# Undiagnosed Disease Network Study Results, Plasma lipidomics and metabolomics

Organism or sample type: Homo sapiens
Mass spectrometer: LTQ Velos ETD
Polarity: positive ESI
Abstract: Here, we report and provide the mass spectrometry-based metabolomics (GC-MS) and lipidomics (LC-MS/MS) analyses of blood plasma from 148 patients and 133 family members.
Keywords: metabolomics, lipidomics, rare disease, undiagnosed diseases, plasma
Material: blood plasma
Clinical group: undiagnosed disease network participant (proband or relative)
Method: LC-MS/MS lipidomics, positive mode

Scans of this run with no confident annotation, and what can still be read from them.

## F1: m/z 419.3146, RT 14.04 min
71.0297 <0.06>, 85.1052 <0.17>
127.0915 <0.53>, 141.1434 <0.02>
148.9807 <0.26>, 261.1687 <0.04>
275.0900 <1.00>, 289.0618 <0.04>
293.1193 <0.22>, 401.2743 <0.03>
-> Ion formula C26H43O4+; adduct and structure open. This scan alone may not settle the call. Some main peaks are unassigned, so the spectrum may be mixed.

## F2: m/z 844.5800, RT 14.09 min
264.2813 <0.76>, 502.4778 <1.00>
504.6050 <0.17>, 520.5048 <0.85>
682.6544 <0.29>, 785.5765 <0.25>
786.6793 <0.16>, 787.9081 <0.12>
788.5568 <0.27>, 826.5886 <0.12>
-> Ion formula probably C47H84NNaO8P+.

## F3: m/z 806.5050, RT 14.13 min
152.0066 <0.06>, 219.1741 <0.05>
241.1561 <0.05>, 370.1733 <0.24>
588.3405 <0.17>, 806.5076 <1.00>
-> Tentatively CC(C)Cc1cc(Cn2c(=O)n(Cc3cc(CC(C)C)c(O)c(C(C)(C)C)c3)c(=O)n(Cc3cc(CC(C)C)c(O)c(C(C)(C)C)c3)c2=O)cc(C(C)(C)C)c1O or a related isomer (C48H69N3O6, [M+Na]+). Likely class: Benzene and substituted derivatives. Confidence 0.51.
Chance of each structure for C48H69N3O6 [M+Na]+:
- Irganox 3114, CC(C)(C)c1cc(Cn2c(=O)n(Cc3cc(C(C)(C)C)c(O)c(C(C)(C)C)c3)c(=O)n(Cc3cc(C(C)(C)C)c(O)c(C(C)(C)C)c3)c2=O)cc(C(C)(C)C)c1O, p=30%
- CC(C)Cc1cc(Cn2c(=O)n(Cc3cc(CC(C)C)c(O)c(C(C)(C)C)c3)c(=O)n(Cc3cc(CC(C)C)c(O)c(C(C)(C)C)c3)c2=O)cc(C(C)(C)C)c1O, p=3%
- none of these, p=67%
Peak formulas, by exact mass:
- 806.5076 C48H69N3NaO6+ (precursor)
- 370.1733 C18H25N3NaO4+
- 241.1561 C15H22NaO+
- 219.1741 C15H23O+
- 152.0066 C3H3N3NaO3+

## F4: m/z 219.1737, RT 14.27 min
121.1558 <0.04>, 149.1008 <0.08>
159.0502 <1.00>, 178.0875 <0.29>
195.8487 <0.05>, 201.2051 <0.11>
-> Ion formula probably C15H23O+. This scan alone may not settle the call. Some main peaks are unassigned, so the spectrum may be mixed.

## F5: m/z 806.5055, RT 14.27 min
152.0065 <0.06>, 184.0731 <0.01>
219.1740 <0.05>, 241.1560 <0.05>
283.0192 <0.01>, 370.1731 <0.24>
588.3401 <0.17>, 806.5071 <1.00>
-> Tentatively CC(C)Cc1cc(Cn2c(=O)n(Cc3cc(CC(C)C)c(O)c(C(C)(C)C)c3)c(=O)n(Cc3cc(CC(C)C)c(O)c(C(C)(C)C)c3)c2=O)cc(C(C)(C)C)c1O or a related isomer (C48H69N3O6, [M+Na]+). Likely class: Benzene and substituted derivatives. Confidence 0.51.
Chance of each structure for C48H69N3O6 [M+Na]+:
- Irganox 3114, CC(C)(C)c1cc(Cn2c(=O)n(Cc3cc(C(C)(C)C)c(O)c(C(C)(C)C)c3)c(=O)n(Cc3cc(C(C)(C)C)c(O)c(C(C)(C)C)c3)c2=O)cc(C(C)(C)C)c1O, p=30%
- CC(C)Cc1cc(Cn2c(=O)n(Cc3cc(CC(C)C)c(O)c(C(C)(C)C)c3)c(=O)n(Cc3cc(CC(C)C)c(O)c(C(C)(C)C)c3)c2=O)cc(C(C)(C)C)c1O, p=3%
- none of these, p=67%
Peak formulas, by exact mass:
- 806.5071 C48H69N3NaO6+ (precursor)
- 370.1731 C18H25N3NaO4+
- 241.1560 C15H22NaO+
- 219.1740 C15H23O+
- 152.0065 C3H3N3NaO3+

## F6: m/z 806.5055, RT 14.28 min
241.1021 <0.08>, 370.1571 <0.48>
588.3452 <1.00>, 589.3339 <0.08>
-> Likely formula C48H69N3O6 ([M+Na]+, ion C48H69N3NaO6+). Likely class: Benzene and substituted derivatives. This scan alone may not settle the call. Confidence 0.75.
Chance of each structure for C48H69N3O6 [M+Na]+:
- Irganox 3114, CC(C)(C)c1cc(Cn2c(=O)n(Cc3cc(C(C)(C)C)c(O)c(C(C)(C)C)c3)c(=O)n(Cc3cc(C(C)(C)C)c(O)c(C(C)(C)C)c3)c2=O)cc(C(C)(C)C)c1O, p=30%
- none of these, p=70%
Peak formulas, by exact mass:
- 588.3452 C38H47NNaO3+

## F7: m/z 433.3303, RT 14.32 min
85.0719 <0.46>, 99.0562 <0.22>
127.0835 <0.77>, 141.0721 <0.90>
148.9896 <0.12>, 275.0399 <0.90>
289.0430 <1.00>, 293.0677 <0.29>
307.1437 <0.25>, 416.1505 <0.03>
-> Ion formula C27H45O4+; adduct and structure open. This scan alone may not settle the call. Some main peaks are unassigned, so the spectrum may be mixed.

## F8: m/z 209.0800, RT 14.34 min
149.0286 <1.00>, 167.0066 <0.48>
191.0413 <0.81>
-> Ion formula C11H13O4+; adduct and structure open. This scan alone may not settle the call. Some main peaks are unassigned, so the spectrum may be mixed.

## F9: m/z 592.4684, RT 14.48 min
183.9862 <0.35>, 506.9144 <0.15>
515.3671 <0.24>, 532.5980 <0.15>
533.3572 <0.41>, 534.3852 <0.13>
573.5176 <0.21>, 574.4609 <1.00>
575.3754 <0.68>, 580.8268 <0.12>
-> Ion formula C32H67NO6P+; adduct and structure open. This scan alone may not settle the call.

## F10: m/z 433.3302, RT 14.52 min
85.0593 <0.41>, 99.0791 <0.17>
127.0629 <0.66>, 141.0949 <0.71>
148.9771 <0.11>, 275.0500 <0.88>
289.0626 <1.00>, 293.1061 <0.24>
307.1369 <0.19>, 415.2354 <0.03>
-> Ion formula probably C27H45O4+. This scan alone may not settle the call. Some main peaks are unassigned, so the spectrum may be mixed.

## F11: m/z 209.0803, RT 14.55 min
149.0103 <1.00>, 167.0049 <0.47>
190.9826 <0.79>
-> Ion formula C11H13O4+; adduct and structure open. This scan alone may not settle the call. Some main peaks are unassigned, so the spectrum may be mixed.

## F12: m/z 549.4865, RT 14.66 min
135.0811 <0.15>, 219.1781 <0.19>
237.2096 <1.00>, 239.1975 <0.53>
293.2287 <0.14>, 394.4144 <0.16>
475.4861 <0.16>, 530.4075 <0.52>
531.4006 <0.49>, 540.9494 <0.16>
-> Ion formula C35H65O4+; adduct and structure open. This scan alone may not settle the call. Some main peaks are unassigned, so the spectrum may be mixed.

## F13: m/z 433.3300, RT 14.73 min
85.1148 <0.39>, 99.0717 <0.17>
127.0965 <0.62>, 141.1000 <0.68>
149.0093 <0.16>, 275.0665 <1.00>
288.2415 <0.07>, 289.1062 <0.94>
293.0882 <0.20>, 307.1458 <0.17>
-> Ion formula probably C27H45O4+. This scan alone may not settle the call. Some main peaks are unassigned, so the spectrum may be mixed.

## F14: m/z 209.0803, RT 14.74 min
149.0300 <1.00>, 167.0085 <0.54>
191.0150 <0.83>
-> Ion formula probably C11H13O4+. Some main peaks are unassigned, so the spectrum may be mixed.

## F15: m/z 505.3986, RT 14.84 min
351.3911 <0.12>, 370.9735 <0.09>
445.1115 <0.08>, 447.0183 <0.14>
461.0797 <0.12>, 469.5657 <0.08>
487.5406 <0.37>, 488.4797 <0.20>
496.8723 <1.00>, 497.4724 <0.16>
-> Ion formula probably C30H53N2O4+. This scan alone may not settle the call. Some main peaks are unassigned, so the spectrum may be mixed.

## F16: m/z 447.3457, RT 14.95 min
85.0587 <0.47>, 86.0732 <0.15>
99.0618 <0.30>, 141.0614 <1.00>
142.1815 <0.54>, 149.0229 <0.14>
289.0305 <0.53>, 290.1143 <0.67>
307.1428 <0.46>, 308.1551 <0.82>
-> Ion formula probably C28H47O4+. This scan alone may not settle the call. Some main peaks are unassigned, so the spectrum may be mixed.

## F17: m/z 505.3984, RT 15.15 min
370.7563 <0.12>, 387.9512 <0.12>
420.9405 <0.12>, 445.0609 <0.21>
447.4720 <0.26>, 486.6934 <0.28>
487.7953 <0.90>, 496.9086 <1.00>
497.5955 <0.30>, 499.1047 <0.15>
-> Ion formula probably C30H53N2O4+. This scan alone may not settle the call. Some main peaks are unassigned, so the spectrum may be mixed.

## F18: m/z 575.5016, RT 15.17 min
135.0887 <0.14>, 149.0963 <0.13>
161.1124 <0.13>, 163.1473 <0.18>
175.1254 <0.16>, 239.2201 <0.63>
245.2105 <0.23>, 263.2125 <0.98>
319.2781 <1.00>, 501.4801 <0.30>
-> Ion formula C37H67O4+; adduct and structure open. This scan alone may not settle the call. Some main peaks are unassigned, so the spectrum may be mixed.

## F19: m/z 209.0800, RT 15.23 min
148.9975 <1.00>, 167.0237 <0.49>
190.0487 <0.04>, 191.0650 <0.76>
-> Ion formula probably C11H13O4+. Some main peaks are unassigned, so the spectrum may be mixed.

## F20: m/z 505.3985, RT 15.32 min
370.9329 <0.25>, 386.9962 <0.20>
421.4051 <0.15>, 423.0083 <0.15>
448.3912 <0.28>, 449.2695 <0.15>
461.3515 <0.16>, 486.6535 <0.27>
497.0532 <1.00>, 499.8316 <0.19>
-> Ion formula probably C30H53N2O4+. This scan alone may not settle the call. Some main peaks are unassigned, so the spectrum may be mixed.

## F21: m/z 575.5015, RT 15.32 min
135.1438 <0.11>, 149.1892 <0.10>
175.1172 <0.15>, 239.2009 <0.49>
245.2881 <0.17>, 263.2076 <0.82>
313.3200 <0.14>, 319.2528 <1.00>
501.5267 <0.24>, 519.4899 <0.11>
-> Ion formula C37H67O4+; adduct and structure open. This scan alone may not settle the call.

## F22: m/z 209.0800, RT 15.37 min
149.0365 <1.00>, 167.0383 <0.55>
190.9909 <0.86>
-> Ion formula probably C11H13O4+. This scan alone may not settle the call. Some main peaks are unassigned, so the spectrum may be mixed.

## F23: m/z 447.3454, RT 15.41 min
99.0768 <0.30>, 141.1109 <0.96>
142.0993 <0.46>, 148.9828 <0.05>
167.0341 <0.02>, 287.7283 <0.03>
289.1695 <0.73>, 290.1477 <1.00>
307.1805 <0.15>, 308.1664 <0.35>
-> Ion formula probably C28H47O4+. Some main peaks are unassigned, so the spectrum may be mixed.

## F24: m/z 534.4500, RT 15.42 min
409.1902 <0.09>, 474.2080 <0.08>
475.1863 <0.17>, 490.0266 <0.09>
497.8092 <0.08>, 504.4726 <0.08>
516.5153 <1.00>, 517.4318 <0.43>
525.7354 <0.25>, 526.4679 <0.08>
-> Ion formula probably C33H60NO4+. This scan alone may not settle the call. Some main peaks are unassigned, so the spectrum may be mixed.

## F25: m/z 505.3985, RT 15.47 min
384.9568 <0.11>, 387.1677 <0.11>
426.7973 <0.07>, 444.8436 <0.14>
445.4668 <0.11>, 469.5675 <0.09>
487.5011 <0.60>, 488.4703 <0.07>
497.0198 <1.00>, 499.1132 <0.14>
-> Ion formula probably C30H53N2O4+. This scan alone may not settle the call. Some main peaks are unassigned, so the spectrum may be mixed.

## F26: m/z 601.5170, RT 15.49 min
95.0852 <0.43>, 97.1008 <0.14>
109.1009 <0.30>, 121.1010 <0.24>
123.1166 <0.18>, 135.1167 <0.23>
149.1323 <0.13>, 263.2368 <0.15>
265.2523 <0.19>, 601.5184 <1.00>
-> Likely formula C39H70O5 ([M+H-H2O]+, ion C39H69O4+). Confidence 0.84.
Peak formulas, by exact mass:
- 601.5184 C39H69O4+ (precursor)
- 265.2523 C18H33O+
- 263.2368 C18H31O+
- 149.1323 C11H17+
- 135.1167 C10H15+
- 123.1166 C9H15+
- 121.1010 C9H13+
- 109.1009 C8H13+
- 97.1008 C7H13+
- 95.0852 C7H11+

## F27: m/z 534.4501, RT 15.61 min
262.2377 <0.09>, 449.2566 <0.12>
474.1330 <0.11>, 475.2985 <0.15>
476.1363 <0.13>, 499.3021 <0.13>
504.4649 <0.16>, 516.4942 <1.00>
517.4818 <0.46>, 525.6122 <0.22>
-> Ion formula probably C33H60NO4+. Some main peaks are unassigned, so the spectrum may be mixed.

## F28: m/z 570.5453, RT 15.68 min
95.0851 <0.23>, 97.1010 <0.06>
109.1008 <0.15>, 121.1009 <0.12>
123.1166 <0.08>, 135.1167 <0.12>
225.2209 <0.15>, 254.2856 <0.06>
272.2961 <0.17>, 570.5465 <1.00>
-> Low-mass fragments fit 135.1167 C10H15+, 123.1166 C9H15+, 121.1009 C9H13+, 109.1008 C8H13+, 97.1010 C7H13+, 95.0851 C7H11+.

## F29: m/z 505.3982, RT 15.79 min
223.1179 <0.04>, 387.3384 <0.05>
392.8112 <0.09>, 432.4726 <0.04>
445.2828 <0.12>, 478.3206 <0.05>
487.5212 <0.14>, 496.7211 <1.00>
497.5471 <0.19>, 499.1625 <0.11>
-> Ion formula probably C30H53N2O4+. This scan alone may not settle the call. Some main peaks are unassigned, so the spectrum may be mixed.

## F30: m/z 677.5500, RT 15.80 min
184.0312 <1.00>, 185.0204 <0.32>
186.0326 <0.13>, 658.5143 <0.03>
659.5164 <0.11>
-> Reads as inorganic or metal-containing ion. This scan alone may not settle the call. Confidence 0.70.

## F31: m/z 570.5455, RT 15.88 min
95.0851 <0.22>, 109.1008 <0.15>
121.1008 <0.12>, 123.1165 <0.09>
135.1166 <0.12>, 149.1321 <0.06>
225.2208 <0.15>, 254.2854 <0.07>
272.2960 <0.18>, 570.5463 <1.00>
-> Low-mass fragments fit 149.1321 C11H17+, 135.1166 C10H15+, 123.1165 C9H15+, 121.1008 C9H13+, 109.1008 C8H13+, 95.0851 C7H11+.

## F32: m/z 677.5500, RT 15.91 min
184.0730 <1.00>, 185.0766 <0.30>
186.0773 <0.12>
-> Reads as inorganic or metal-containing ion. This scan alone may not settle the call. Confidence 0.70.

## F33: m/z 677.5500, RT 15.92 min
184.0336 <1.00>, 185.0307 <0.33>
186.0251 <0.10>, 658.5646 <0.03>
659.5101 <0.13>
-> Reads as inorganic or metal-containing ion. This scan alone may not settle the call. Confidence 0.75.

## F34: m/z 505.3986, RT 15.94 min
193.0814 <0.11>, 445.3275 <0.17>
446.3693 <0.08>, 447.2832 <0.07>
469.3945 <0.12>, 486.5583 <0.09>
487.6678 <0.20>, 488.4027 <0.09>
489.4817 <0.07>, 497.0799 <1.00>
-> Ion formula probably C30H53N2O4+. This scan alone may not settle the call. Some main peaks are unassigned, so the spectrum may be mixed.
